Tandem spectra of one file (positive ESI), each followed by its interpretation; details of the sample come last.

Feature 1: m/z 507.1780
(189.0557 1)
(191.0622 1)
(262.0758 2)
(265.0840 37) "C15H14NaO3+"
(266.0882 5)
(271.0820 1)
(283.0931 1)
(487.1974 2)
(504.6733 1)
(507.1786 100) "precursor"
Interpretation: Tentative composition C30H28NaO6+. It comes off at 466 s.

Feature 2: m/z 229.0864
(143.0886 2)
(159.0450 7) "C10H7O2+ (C4H6O lost)"
(164.9433 2)
(175.0398 12) "C10H7O3+ (C4H6 lost)"
(176.0426 3)
(187.0411 4) "C11H7O3+ (C3H6 lost)"
(211.0776 2) "C14H11O2+ (H2O lost)"
(213.0550 6) "C13H9O3+ (CH4 lost)"
(214.0647 3)
(229.0858 100) "precursor"
Interpretation: C14H13O3+; most likely C14H12O3 as [M+H]+. No structure assigned. Class: Coumarins and derivatives. A better scan would help confirm this. It comes off at 455 s.
Structure candidates for C14H12O3 [M+H]+, most likely first: Seselin, CC1(C)C=Cc2c(ccc3ccc(=O)oc23)O1 0.08; angenomalin, C=C(C)C1Cc2c(ccc3ccc(=O)oc23)O1 0.07; not listed 0.85

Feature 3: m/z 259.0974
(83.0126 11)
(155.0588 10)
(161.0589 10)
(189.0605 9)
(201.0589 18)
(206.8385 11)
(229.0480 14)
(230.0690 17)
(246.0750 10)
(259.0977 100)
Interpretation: Tentative composition C15H15O4+. Possibly formed in the source. It comes off at 461 s.

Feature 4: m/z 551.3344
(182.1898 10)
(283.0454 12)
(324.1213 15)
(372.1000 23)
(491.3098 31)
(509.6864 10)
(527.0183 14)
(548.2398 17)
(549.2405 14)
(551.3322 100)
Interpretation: Tentative composition C32H48NaO6+. A better scan would help confirm this. It comes off at 456 s.

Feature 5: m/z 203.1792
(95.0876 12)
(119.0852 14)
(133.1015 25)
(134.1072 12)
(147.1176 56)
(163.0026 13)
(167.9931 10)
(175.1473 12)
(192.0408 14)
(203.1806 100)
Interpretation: The ion is C15H23+. It comes off at 476 s.

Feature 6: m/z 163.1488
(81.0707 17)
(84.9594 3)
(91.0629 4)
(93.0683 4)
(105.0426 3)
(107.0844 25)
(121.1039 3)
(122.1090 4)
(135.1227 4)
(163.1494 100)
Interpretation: The ion is C12H19+. A better scan would help confirm this. It comes off at 476 s.

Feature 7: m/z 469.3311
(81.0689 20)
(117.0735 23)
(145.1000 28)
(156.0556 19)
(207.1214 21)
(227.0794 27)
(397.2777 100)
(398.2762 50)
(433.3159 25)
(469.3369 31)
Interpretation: Tentative composition C30H45O4+. It comes off at 456 s.

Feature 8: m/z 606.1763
(203.0305 15) "C9H8NaO4+"
(251.0682 16) "C14H12NaO3+"
(267.0597 29)
(268.0700 17)
(269.0763 15)
(361.1003 22)
(362.1003 55)
(363.0999 21)
(604.2698 26)
(606.1711 100) "precursor"
Interpretation: C33H29NNaO9+; most likely C33H29NO9 as [M+Na]+. No structure assigned. A better scan would help confirm this. It comes off at 463 s.
Structure candidates for C33H29NO9 [M+Na]+, most likely first: Cn1c2c(OC3c4c(ccc5ccc(=O)oc45)OC(C)(C)C3O)c(O)ccc2c(=O)c2c(O)cc3c(c21)C=CC(C)(C)O3 0.15; not listed 0.85

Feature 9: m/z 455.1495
(159.0445 4) "C10H7O2+"
(175.0393 25) "C10H7O3+"
(189.0559 4) "C11H9O3+"
(213.0553 8) "C13H9O3+"
(215.0705 26) "C13H11O3+"
(267.1024 9) "C17H15O3+ (C11H8O3 lost)"
(281.1171 21) "C18H17O3+ (C10H6O3 lost)"
(293.1159 3) "C19H17O3+ (C9H6O3 lost)"
(361.0700 10) "C21H13O6+ (C7H10 lost)"
(455.1495 100) "precursor"
Interpretation: Tentative composition C28H23O6+. Another ion of the same compound would help confirm this. It comes off at 445 s.

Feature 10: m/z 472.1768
(175.0387 26) "C10H7O3+"
(189.0548 14) "C11H9O3+"
(213.0529 7)
(215.0711 31) "C13H11O3+"
(242.1202 7) "C15H16NO2+"
(267.1010 13) "C17H15O3+"
(281.1177 22) "C18H17O3+ (C10H9NO3 lost)"
(361.0697 20) "C21H13O6+ (C7H13N lost)"
(455.1494 100) "C28H23O6+ (NH3 lost)"
(456.1518 22)
Interpretation: Tentative composition C28H26NO6+. It comes off at 446 s.

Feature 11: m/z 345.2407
(81.0319 61) "C3H6NaO+"
(107.0868 8) "C8H11+"
(119.0862 9) "C9H11+"
(125.0580 53) "C5H10NaO2+"
(147.1187 7) "C11H15+ (C9H19NaO3 lost)"
(161.1339 10) "C12H17+ (C8H17NaO3 lost)"
(163.1484 12) "C12H19+ (C8H15NaO3 lost)"
(243.1733 100)
(244.1760 9)
(345.2405 90) "precursor"
Interpretation: C20H34NaO3+; most likely C20H34O3 as [M+Na]+. No structure assigned. It comes off at 482 s.
Structure candidates for C20H34O3 [M+Na]+, most likely first: CC(C)CC(=O)OC1CC2(C)OC(C)(C)C1CC1C(C)CCC12 0.11; CC1=CCC2(C)CCC(O)(C(C)C)C2C(OC(=O)CC(C)C)C1 0.05; CCC(C)C(=O)OC(C)(C)C12CC3CC(C1)C(C(C)(C)O)(C3)C2 0.04; not listed 0.80

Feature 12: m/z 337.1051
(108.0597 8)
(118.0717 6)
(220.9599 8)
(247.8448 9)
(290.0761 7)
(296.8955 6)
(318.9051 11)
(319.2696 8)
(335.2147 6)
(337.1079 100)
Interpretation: Tentative composition C18H18NaO5+. Another ion of the same compound would help confirm this. It comes off at 448 s.

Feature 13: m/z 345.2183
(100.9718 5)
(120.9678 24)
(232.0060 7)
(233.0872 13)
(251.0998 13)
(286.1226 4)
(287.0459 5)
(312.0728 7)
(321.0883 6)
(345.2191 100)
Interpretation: Tentative composition C16H35NaO4P+. A better scan would help confirm this. It comes off at 468 s.

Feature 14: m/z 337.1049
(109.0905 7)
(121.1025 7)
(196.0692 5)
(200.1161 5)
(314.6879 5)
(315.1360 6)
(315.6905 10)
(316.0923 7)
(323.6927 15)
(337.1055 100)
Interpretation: Low-mass fragments fit 121.1025 C9H13+. No confident formula. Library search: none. It comes off at 442 s.

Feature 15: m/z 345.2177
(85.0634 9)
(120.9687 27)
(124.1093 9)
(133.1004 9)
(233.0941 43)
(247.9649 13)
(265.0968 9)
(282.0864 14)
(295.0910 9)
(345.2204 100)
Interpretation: Tentative composition C16H35NaO4P+. A better scan would help confirm this. It comes off at 471 s.

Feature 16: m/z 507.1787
(161.0629 2)
(195.1115 2)
(226.1152 2)
(264.1396 4)
(265.0842 29) "C15H14NaO3+"
(266.0855 9)
(266.1551 3)
(459.0914 2)
(465.9430 2)
(507.1771 100) "precursor"
Interpretation: Tentative composition C30H28NaO6+. Class: Coumarins and derivatives. Another ion of the same compound would help confirm this. It comes off at 447 s.

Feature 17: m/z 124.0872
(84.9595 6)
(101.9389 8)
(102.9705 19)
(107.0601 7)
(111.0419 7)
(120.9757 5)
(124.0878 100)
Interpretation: Tentative composition C6H10N3+. A better scan would help confirm this. It comes off at 452 s.

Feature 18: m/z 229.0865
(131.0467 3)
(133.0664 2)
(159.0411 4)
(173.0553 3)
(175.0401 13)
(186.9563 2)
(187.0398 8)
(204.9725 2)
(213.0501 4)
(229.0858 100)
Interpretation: C14H13O3+; most likely C14H12O3 as [M+H]+. No structure assigned. It comes off at 458 s.

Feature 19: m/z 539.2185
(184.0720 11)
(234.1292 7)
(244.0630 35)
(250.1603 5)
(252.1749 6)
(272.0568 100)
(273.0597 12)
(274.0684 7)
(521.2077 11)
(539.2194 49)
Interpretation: Precursor loses H2O to 521.2077. Ranked ion formulas (unconfirmed): C32H31N2O6+, score 0.20. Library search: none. It comes off at 474 s.

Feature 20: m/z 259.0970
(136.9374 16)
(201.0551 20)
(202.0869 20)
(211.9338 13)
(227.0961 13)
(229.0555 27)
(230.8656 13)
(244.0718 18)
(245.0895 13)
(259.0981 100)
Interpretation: Tentative composition C15H15O4+. It comes off at 459 s.

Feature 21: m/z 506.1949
(189.0523 5) "C9H10NaO3+"
(264.0999 19) "C15H15NNaO2+"
(264.1377 8)
(265.0509 6) "C16H9O4+"
(265.0850 62)
(266.0871 10)
(266.1484 7)
(360.0981 4)
(503.2656 4)
(506.1956 100) "precursor"
Interpretation: Tentative composition C30H29NNaO5+. Another ion of the same compound would help confirm this. It comes off at 459 s.

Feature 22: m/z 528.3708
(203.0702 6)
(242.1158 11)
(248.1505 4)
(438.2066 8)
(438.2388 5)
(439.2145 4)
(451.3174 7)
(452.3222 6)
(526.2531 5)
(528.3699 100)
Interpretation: Tentative composition C32H50NO5+. A better scan would help confirm this. It comes off at 455 s.

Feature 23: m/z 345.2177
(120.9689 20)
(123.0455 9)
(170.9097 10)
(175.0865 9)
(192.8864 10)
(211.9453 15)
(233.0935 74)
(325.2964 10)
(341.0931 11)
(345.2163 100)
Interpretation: The ion is C16H35NaO4P+. A better scan would help confirm this. It comes off at 469 s.

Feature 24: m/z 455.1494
(175.0401 29) "C10H7O3+"
(189.0562 7) "C11H9O3+"
(213.0579 6)
(215.0692 29) "C13H11O3+"
(216.0718 6)
(227.0752 10)
(267.1015 7) "C17H15O3+ (C11H8O3 lost)"
(281.1172 15) "C18H17O3+ (C10H6O3 lost)"
(361.0695 12) "C21H13O6+ (C7H10 lost)"
(455.1508 100) "precursor"
Interpretation: Tentative composition C28H23O6+. Another ion of the same compound would help confirm this. It comes off at 444 s.

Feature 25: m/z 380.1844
(200.0686 2)
(224.1016 3)
(226.0849 8) "C12H13NNaO2+ (C9H14O2 lost)"
(242.1132 2)
(256.1341 42) "C16H18NO2+ (C5H9NaO2 lost)"
(257.1368 7)
(278.1119 3)
(310.9194 2)
(361.0892 2)
(380.1841 100) "precursor"
Interpretation: C21H27NNaO4+; most likely C21H27NO4 as [M+Na]+. No structure assigned. Class: Quinolines and derivatives. It comes off at 450 s.

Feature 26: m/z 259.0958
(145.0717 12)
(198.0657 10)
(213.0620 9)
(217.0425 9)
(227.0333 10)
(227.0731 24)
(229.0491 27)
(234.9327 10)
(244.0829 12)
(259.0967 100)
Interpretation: Tentative composition C15H15O4+. Possibly formed in the source. It comes off at 462 s.

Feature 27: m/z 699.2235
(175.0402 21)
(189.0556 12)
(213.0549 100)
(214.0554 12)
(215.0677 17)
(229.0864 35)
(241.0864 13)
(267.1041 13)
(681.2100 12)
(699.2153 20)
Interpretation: Ranked ion formulas (unconfirmed): C37H35N2O12+, score 0.16. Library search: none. It comes off at 448 s.

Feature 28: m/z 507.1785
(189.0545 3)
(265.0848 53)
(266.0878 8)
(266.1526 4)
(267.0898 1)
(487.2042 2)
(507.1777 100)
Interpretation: Tentative composition C30H28NaO6+. It comes off at 464 s.

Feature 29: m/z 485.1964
(131.0498 23) "C9H7O+"
(187.0397 19) "C11H7O3+"
(189.0553 100) "C11H9O3+"
(190.0556 17)
(229.0848 12) "C14H13O3+"
(242.1186 42)
(283.1353 25) "C18H19O3+"
(377.1056 74) "C22H17O6+ (C8H12 lost)"
(378.1085 16)
(485.1986 73) "precursor"
Interpretation: C30H29O6+; most likely C30H28O6 as [M+H]+. No structure assigned. A better scan would help confirm this. It comes off at 463 s.

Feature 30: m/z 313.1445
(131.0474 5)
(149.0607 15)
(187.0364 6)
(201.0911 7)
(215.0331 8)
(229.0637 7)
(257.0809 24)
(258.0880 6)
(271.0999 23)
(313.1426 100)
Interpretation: Tentative composition C19H21O4+. Possibly formed in the source. It comes off at 451 s.

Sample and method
Organism or sample type: Citrus sinensis
Acquired on: maXis 4G
Preparation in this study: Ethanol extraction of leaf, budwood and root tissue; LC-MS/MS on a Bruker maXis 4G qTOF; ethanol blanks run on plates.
Material: Roots
Extract: ethanol
Disease rating: 2
Setting: orchard grove
Genotype: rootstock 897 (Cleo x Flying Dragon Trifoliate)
Health: Survivor
Strain: Ruby Red scion
Study: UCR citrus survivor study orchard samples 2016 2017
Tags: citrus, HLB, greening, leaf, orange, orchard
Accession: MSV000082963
